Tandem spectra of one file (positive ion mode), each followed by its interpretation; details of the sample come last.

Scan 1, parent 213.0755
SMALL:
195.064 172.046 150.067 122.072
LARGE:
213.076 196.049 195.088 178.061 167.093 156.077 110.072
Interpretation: Ion C6H14KN4O2+, likely [M+K]+ of C6H14N4O2; structure open. Another ion of the same compound would help confirm this. Estimated probability 0.72. Retention time: 34 s.
Peaks:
110.072 C5H8N3+
122.072 C6H8N3+ (H6KNO2 lost)
156.077 C6H10N3O2+ (H4KN lost)
196.049 C6H11KN3O2+ (NH3 lost)
213.076 C6H14KN4O2+ precursor

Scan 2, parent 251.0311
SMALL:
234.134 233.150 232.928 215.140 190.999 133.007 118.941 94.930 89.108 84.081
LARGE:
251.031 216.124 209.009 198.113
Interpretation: No confident match or formula. Retention time: 33 s.

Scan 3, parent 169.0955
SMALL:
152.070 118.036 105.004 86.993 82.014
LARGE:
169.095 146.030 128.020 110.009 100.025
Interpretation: Likely magnesium adduct ion: MgC7H15NO2+. Estimated probability 0.58. Retention time: 34 s.

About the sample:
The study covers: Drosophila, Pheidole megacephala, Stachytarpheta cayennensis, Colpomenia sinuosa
Acquired on: Q Exactive
Latitude and longitude as deposited: 21.63 N, 158.05 W
Material: insect
Method: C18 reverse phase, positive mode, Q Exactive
Extract: methanol-water (4:1)
Study: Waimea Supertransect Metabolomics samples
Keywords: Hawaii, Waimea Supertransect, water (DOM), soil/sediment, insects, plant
